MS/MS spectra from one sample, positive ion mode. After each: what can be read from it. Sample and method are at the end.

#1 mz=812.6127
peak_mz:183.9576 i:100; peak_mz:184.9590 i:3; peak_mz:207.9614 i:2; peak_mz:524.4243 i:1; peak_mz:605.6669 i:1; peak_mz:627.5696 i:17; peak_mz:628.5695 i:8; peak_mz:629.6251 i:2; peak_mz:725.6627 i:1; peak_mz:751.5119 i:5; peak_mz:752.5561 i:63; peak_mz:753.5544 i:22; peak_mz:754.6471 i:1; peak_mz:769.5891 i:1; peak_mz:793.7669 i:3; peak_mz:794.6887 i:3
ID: Tentative composition C46H87NO8P+. This scan alone may not settle the call. Much of the strong signal is not assigned to this ion. It comes off at 3519 s.

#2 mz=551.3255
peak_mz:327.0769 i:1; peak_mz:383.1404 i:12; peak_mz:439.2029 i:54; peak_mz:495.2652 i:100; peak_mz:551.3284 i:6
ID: C34H48O4P+; most likely C34H47O4P as [M+H]+. No structure assigned. Estimated probability 0.75. It comes off at 3528 s.
Peaks: m/z 551.3284 precursor; m/z 495.2652 C30H40O4P+ (loss of C4H8); m/z 439.2029 C26H32O4P+; m/z 383.1404 C22H24O4P+
Possible structures for C34H47O4P [M+H]+ (probability): bis(2,4-ditert-butylphenyl) phenyl phosphate, CC(C)(C)c1ccc(OP(=O)(Oc2ccccc2)Oc2ccc(C(C)(C)C)cc2C(C)(C)C)c(C(C)(C)C)c1 (28%); CC(C)(C)c1ccc(OP(=O)(Oc2ccc(C(C)(C)C)cc2)Oc2ccc(C(C)(C)C)cc2C(C)(C)C)cc1 (in silico) (3%); none of these (69%)

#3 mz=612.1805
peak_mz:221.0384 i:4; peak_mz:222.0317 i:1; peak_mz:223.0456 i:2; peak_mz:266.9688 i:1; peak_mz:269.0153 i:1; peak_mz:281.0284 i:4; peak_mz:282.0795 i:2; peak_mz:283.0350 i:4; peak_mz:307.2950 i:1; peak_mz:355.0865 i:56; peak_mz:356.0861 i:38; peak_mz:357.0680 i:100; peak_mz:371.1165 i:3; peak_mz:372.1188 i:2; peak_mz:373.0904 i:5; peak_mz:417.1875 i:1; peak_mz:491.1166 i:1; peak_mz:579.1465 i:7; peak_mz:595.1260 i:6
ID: Likely siloxane background ion. This scan alone may not settle the call. Estimated probability 0.93. It comes off at 3518 s.

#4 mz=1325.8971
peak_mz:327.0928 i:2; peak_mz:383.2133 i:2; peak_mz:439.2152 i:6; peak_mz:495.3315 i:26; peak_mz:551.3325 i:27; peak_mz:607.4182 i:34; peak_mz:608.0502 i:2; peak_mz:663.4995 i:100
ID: Tentative composition C84H127O8P2+. This ion alone may not settle the call. Much of the strong signal is not assigned to this ion. It comes off at 3533 s.

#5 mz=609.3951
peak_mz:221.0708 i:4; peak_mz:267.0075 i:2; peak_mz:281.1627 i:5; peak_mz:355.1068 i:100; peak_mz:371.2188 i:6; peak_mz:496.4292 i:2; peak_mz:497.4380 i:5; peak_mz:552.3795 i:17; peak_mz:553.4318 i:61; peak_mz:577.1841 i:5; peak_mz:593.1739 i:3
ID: Tentative composition C38H56O4P+. What was isolated is the M+2 isotope of that ion. It comes off at 3537 s.

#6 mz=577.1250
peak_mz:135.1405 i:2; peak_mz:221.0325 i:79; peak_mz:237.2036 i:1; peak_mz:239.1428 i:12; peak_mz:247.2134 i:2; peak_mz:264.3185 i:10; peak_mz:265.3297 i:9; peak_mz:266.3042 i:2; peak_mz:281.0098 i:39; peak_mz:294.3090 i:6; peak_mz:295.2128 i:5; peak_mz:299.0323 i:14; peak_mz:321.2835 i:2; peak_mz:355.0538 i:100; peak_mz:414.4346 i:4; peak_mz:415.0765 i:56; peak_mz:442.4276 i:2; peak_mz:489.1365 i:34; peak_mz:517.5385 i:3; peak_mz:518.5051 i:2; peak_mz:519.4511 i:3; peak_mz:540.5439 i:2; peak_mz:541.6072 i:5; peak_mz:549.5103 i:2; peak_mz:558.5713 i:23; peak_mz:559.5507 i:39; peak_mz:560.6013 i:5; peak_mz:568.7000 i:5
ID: Likely siloxane background ion. This scan alone may not settle the call. Estimated probability 0.93. It comes off at 3523 s.

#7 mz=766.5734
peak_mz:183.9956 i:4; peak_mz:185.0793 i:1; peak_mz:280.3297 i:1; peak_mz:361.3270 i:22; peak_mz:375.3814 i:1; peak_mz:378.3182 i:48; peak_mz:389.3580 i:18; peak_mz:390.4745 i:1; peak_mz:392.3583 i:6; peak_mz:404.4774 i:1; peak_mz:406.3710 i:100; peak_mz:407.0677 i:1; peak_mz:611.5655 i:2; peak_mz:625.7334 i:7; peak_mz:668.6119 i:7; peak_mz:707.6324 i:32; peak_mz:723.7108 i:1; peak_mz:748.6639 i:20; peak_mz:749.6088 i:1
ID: Tentative composition C44H81NO7P+. It comes off at 3554 s.

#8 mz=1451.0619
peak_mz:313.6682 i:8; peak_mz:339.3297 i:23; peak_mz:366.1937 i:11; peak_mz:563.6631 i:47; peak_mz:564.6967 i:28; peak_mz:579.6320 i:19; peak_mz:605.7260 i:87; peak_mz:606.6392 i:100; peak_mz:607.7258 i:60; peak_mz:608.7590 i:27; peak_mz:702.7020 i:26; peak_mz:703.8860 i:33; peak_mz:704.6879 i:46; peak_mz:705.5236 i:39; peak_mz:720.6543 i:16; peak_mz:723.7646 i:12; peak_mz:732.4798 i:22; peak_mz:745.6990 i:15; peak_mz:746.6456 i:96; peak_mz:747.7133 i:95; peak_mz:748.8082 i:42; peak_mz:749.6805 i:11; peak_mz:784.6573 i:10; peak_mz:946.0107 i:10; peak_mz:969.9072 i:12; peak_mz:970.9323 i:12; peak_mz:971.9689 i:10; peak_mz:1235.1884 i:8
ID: Tentative composition C79H154NO17P2+. This scan alone may not settle the call. Much of the strong signal is not assigned to this ion. It comes off at 3542 s.

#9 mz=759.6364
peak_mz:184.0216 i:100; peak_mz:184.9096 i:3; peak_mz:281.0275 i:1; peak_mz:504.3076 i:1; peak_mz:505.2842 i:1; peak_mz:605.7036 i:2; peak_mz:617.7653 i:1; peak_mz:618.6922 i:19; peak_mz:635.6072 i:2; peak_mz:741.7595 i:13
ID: Tentative composition C43H88N2O6P+. This scan alone may not settle the call. Much of the strong signal is not assigned to this ion. It comes off at 3503 s.

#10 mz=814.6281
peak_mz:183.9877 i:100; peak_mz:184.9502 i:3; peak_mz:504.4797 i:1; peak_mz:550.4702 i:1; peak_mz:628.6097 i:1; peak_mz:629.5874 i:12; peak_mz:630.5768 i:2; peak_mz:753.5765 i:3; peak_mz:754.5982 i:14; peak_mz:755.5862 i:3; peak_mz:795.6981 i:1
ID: Tentative composition C46H89NO8P+. This scan alone may not settle the call. It comes off at 3534 s.

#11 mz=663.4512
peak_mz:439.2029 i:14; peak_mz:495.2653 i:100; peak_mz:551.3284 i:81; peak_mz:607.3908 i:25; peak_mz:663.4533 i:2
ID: [M+H]+ of C42H63O4P; probably Tris(2,4-di-tert-butylphenyl)phosphate, CC(C)(C)c1ccc(OP(=O)(Oc2ccc(C(C)(C)C)cc2C(C)(C)C)Oc2ccc(C(C)(C)C)cc2C(C)(C)C)c(C(C)(C)C)c1 or a near isomer. Class: Organic phosphoric acids and derivatives. Estimated probability 0.75. It comes off at 3518 s.
Peaks: m/z 663.4533 precursor; m/z 607.3908 C38H56O4P+ (loss of C4H8); m/z 551.3284 C34H48O4P+; m/z 495.2653 C30H40O4P+; m/z 439.2029 C26H32O4P+
Possible structures for C42H63O4P [M+H]+ (probability): Tris(2,4-di-tert-butylphenyl)phosphate, CC(C)(C)c1ccc(OP(=O)(Oc2ccc(C(C)(C)C)cc2C(C)(C)C)Oc2ccc(C(C)(C)C)cc2C(C)(C)C)c(C(C)(C)C)c1 (40%); tris(3,5-ditert-butylphenyl) phosphate, CC(C)(C)c1cc(OP(=O)(Oc2cc(C(C)(C)C)cc(C(C)(C)C)c2)Oc2cc(C(C)(C)C)cc(C(C)(C)C)c2)cc(C(C)(C)C)c1 (4%); none of these (56%)

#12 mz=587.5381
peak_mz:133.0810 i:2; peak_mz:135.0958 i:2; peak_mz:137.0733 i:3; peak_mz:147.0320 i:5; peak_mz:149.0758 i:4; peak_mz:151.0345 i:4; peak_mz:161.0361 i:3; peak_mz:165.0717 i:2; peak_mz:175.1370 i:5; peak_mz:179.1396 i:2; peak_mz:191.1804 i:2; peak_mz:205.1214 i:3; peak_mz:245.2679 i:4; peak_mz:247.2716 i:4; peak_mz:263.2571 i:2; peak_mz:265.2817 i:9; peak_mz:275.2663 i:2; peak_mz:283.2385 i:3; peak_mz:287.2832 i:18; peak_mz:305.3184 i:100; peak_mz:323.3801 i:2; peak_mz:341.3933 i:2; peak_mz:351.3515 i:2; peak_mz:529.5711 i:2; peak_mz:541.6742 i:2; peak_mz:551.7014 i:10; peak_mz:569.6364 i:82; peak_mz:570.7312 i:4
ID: Tentative composition C39H71O3+. This scan alone may not settle the call. It comes off at 3490 s.

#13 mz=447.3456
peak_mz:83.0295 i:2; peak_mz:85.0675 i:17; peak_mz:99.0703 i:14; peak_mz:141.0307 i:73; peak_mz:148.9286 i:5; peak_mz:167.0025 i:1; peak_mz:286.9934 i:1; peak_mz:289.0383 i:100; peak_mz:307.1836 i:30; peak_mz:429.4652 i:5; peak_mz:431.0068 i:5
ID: Tentative composition C28H47O4+. Much of the strong signal is not assigned to this ion. It comes off at 3552 s.

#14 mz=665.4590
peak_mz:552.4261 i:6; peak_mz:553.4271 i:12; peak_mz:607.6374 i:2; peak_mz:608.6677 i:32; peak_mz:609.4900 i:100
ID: Tentative composition C42H64O4P+. What was isolated is the M+2 isotope of that ion. It comes off at 3523 s.

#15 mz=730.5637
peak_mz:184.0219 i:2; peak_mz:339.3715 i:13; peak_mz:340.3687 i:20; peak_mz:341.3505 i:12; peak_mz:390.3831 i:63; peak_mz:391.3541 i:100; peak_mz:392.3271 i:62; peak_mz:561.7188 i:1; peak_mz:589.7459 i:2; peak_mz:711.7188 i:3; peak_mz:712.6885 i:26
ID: Tentative composition C41H79NO7P+. What was isolated is the M+2 isotope of that ion. It comes off at 3489 s.

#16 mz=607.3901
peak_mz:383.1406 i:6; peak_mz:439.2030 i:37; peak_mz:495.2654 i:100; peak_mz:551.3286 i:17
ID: C38H56O4P+; most likely C38H55O4P as [M+H]+. No structure assigned. Estimated probability 0.88. It comes off at 3525 s.
Peaks: m/z 551.3286 C34H48O4P+ (loss of C4H8); m/z 495.2654 C30H40O4P+; m/z 439.2030 C26H32O4P+; m/z 383.1406 C22H24O4P+
Possible structures for C38H55O4P [M+H]+ (probability): CC(C)(C)c1ccc(OP(=O)(Oc2ccc(C(C)(C)C)cc2C(C)(C)C)Oc2ccc(C(C)(C)C)cc2C(C)(C)C)cc1 (in silico) (16%); (2-tert-butylphenyl) bis(2,4-ditert-butylphenyl) phosphate, CC(C)(C)c1ccc(OP(=O)(Oc2ccccc2C(C)(C)C)Oc2ccc(C(C)(C)C)cc2C(C)(C)C)c(C(C)(C)C)c1 (4%); none of these (80%)

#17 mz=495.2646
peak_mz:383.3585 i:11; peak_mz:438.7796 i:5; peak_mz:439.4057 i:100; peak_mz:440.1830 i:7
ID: Composition C30H40O4P+; not identified further. This scan alone may not settle the call. Much of the strong signal is not assigned to this ion. It comes off at 3529 s.

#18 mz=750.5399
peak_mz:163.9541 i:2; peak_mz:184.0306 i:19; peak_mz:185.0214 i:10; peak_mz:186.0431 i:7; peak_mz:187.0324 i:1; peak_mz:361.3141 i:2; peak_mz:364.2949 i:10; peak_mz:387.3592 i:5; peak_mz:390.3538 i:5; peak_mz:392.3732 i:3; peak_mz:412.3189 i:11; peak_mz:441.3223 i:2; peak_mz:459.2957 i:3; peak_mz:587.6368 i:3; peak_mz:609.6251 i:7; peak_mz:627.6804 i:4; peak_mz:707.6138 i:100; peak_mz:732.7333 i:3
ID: Tentative composition C41H78NNaO7P+. This scan alone may not settle the call. Much of the strong signal is not assigned to this ion. It comes off at 3495 s.

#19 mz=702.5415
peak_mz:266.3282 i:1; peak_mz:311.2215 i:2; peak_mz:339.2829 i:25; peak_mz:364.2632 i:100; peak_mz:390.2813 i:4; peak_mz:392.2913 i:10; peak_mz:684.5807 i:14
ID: C39H77NO7P+; most likely C39H76NO7P as [M+H]+. No structure assigned. This scan alone may not settle the call. Estimated probability 0.92. It comes off at 3543 s.
Peaks: m/z 392.2913 C20H43NO4P+; m/z 364.2632 C25H34NO+

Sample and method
Sample origin: Homo sapiens
Mass spectrometer: LTQ Orbitrap Velos
Study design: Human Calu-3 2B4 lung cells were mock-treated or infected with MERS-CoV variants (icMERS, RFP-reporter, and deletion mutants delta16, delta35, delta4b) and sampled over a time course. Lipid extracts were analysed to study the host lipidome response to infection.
Time: 0 hours
Method: lipidomics, positive mode
Material: Calu-3 2B4 cells
Treatment: MERS-CoV delta35 mutant infection
Project: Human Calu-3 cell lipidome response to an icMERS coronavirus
